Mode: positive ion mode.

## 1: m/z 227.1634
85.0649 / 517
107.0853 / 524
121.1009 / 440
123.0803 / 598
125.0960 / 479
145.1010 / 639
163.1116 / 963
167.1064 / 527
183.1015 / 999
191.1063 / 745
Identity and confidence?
Ion C13H23O3+, likely [M+H]+ of C13H22O3; structure open. Observed at 3.7 min.
Assigned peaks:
  183.1015 C10H15O3+ (C3H8 lost)
  167.1064 C10H15O2+ (C3H8O lost)
  163.1116 C11H15O+ (C2H8O2 lost)
  145.1010 C11H13+ (C2H10O3 lost)
  123.0803 C8H11O+
  121.1009 C9H13+
  107.0853 C8H11+
  85.0649 C5H9O+

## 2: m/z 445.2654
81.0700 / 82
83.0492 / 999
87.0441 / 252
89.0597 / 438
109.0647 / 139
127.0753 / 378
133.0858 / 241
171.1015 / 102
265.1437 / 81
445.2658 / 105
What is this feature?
Ion C19H41O11+, likely [M+H]+ of C19H40O11; structure open. Observed at 2.5 min.
Assigned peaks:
  445.2658 C19H41O11+ precursor
  171.1015 C9H15O3+
  133.0858 C6H13O3+
  127.0753 C7H11O2+
  109.0647 C7H9O+
  89.0597 C4H9O2+
  87.0441 C4H7O2+
  83.0492 C5H7O+
  81.0700 C6H9+

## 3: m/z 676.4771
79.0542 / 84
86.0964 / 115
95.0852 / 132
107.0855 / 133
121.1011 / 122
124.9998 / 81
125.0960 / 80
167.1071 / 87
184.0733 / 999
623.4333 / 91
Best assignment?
Fragments with one fitting formula: 167.1071 C10H15O2+, 121.1011 C9H13+, 107.0855 C8H11+, 95.0852 C7H11+, 86.0964 C5H12N+, 79.0542 C6H7+. No confident formula. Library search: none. Observed at 6.7 min.

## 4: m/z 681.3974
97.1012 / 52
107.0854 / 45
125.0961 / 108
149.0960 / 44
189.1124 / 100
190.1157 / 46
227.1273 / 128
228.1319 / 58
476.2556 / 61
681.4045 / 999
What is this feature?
Fragments with one fitting formula: 149.0960 C10H13O+, 107.0854 C8H11+, 97.1012 C7H13+. No confident formula. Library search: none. Observed at 4.8 min.

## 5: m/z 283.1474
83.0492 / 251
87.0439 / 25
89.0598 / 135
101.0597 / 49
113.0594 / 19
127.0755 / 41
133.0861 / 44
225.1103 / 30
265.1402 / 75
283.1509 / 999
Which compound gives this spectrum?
Fragments with one fitting formula: 127.0755 C7H11O2+, 101.0597 C5H9O2+, 89.0598 C4H9O2+, 87.0439 C4H7O2+, 83.0492 C5H7O+. No confident formula. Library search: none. Observed at 1.4 min.

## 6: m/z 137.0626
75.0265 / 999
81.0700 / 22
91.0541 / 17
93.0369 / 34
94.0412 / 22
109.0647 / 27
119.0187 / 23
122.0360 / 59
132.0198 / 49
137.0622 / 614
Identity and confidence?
Candidate ion formulas, none certain: C5H13O2S+ (score 0.30, explains 42%). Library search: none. Observed at 0.4 min.

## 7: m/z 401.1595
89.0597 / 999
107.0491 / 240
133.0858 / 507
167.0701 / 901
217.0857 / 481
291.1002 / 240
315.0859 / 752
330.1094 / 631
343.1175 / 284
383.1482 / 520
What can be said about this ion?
Likely calcium adduct ion: CaC16H29N2O7+. Observed at 3.1 min.

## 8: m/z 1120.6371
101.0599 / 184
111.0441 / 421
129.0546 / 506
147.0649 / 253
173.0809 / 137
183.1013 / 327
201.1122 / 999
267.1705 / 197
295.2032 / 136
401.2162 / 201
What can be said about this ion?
Fragments with one fitting formula: 129.0546 C6H9O3+, 111.0441 C6H7O2+, 101.0599 C5H9O2+. No confident formula. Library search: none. Observed at 6.0 min.

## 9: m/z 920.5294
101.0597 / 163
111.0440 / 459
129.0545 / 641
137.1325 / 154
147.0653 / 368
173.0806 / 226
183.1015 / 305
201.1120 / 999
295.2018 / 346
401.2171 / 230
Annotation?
Fragments with one fitting formula: 147.0653 C6H11O4+, 137.1325 C10H17+, 129.0545 C6H9O3+, 111.0440 C6H7O2+, 101.0597 C5H9O2+. No confident formula. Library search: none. Observed at 5.6 min.

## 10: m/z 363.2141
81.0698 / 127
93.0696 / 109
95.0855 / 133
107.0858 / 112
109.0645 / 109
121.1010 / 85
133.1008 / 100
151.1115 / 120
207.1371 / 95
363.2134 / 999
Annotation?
Ion formula probably C19H32NaO5+. Another ion of the same compound would help confirm this. Observed at 5.4 min.
Assigned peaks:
  363.2134 C19H32NaO5+ precursor
  207.1371 C13H19O2+
  151.1115 C10H15O+
  133.1008 C10H13+
  121.1010 C9H13+
  109.0645 C7H9O+
  107.0858 C8H11+
  95.0855 C7H11+
  93.0696 C7H9+
  81.0698 C6H9+

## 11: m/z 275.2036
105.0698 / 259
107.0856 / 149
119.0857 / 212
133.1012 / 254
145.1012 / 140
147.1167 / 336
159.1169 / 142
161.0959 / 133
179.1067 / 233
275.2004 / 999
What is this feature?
Candidate ion formulas, none certain: C15H31O2S+ (score 0.76, explains 71%). If right, neutral C15H30O2S, [M+H]+. Under C15H31O2S+: main product ions: 147.1167 C11H15+, 133.1012 C10H13+, 119.0857 C9H11+, 107.0856 C8H11+, 105.0698 C8H9+. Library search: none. Observed at 4.5 min.

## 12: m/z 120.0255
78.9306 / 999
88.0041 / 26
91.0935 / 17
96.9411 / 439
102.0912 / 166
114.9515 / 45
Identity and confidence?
Reads as inorganic or metal-containing ion. Observed at 9.8 min.

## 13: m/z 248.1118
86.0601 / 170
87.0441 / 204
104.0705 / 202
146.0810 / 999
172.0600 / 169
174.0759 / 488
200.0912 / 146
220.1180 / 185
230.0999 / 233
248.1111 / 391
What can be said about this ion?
Ion formula probably C10H18NO6+. Observed at 0.5 min.
Assigned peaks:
  248.1111 C10H18NO6+ precursor
  220.1180 C9H18NO5+ (CO lost)
  200.0912 C9H14NO4+ (CH4O2 lost)
  174.0759 C7H12NO4+ (C3H6O2 lost)
  172.0600 C7H10NO4+ (C3H8O2 lost)
  146.0810 C6H12NO3+
  104.0705 C4H10NO2+
  87.0441 C4H7O2+
  86.0601 C4H8NO+

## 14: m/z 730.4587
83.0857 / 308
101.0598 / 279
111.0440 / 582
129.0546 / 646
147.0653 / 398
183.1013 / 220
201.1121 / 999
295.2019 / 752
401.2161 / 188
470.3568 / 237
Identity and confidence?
Fragments with one fitting formula: 129.0546 C6H9O3+, 111.0440 C6H7O2+, 101.0598 C5H9O2+, 83.0857 C6H11+. No confident formula. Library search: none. Observed at 6.0 min.

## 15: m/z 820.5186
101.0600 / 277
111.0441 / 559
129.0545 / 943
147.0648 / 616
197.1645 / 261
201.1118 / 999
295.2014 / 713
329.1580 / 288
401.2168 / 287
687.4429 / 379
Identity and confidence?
Fragments with one fitting formula: 129.0545 C6H9O3+, 111.0441 C6H7O2+, 101.0600 C5H9O2+. No confident formula. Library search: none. Observed at 5.3 min.

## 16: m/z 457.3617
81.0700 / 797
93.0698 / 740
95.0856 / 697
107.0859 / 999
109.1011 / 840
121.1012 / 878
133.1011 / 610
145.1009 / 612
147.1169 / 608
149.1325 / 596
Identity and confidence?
Fragments with one fitting formula: 149.1325 C11H17+, 147.1169 C11H15+, 145.1009 C11H13+, 133.1011 C10H13+, 121.1012 C9H13+, 109.1011 C8H13+, 107.0859 C8H11+, 95.0856 C7H11+, 93.0698 C7H9+, 81.0700 C6H9+. Candidate ion formulas, none certain: C25H49N2O5+ (score 0.24, explains 100%). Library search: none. Observed at 6.9 min.

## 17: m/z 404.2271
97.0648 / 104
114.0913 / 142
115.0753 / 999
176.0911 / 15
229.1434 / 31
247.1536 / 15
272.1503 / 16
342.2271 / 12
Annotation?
Candidate ion formulas, none certain: C19H34NO8+ (score 0.82, explains 100%). Under C19H34NO8+: peaks explained: 115.0753 C6H11O2+, 97.0648 C6H9O+. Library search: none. Observed at 4.4 min.

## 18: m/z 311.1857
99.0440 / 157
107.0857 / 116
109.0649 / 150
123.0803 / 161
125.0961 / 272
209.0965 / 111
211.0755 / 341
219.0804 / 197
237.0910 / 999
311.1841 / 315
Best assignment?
Ion formula probably C17H27O5+. This scan alone may not settle the call. Observed at 2.8 min.

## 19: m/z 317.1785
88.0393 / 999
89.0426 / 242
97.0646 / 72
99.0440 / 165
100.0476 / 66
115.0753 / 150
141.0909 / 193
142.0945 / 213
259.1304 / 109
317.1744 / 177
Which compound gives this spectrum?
Fragments with one fitting formula: 141.0909 C8H13O2+, 115.0753 C6H11O2+, 99.0440 C5H7O2+, 88.0393 C3H6NO2+. No confident formula. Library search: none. Observed at 3.6 min.

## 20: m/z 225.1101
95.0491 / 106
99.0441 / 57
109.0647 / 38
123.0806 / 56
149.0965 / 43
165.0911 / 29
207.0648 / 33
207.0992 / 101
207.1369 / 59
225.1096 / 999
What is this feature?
Ion formula probably C10H18NaO4+. This spectrum alone may not be enough to confirm it. Observed at 1.2 min.
Assigned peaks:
  225.1096 C10H18NaO4+ precursor
  207.0992 C10H16NaO3+ (H2O lost)
  165.0911 C10H13O2+ (H5NaO2 lost)
  149.0965 C10H13O+ (H5NaO3 lost)
  123.0806 C8H11O+
  109.0647 C7H9O+
  99.0441 C5H7O2+
  95.0491 C6H7O+

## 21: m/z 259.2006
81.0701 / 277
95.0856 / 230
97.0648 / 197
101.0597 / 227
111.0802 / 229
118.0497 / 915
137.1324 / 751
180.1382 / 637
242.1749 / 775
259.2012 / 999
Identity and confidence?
Mass differences fit NH3 to 242.1749. Candidate ion formulas, none certain: C13H27N2O3+ (score 0.82, explains 89%). If right, neutral C13H26N2O3, [M+H]+. Under C13H27N2O3+: peaks explained: 242.1749 C13H24NO3+, 180.1382 C11H18NO+, 137.1324 C10H17+, 118.0497 C4H8NO3+, 111.0802 C7H11O+, 101.0597 C5H9O2+, 97.0648 C6H9O+, 95.0856 C7H11+, 81.0701 C6H9+. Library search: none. Observed at 2.4 min.

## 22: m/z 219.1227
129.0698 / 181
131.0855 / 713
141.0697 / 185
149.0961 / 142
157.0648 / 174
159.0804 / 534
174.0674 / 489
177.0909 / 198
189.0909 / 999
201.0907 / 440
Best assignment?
The ion is C10H19O5+. Another ion of the same compound would help confirm this. Much of the strong signal is not assigned to this ion. Observed at 2.6 min.

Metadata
Source given for the study: Homo sapiens
Instrument: Q Exactive
Sample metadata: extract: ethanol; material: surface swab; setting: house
Title: Homechem LCMS data
Keywords: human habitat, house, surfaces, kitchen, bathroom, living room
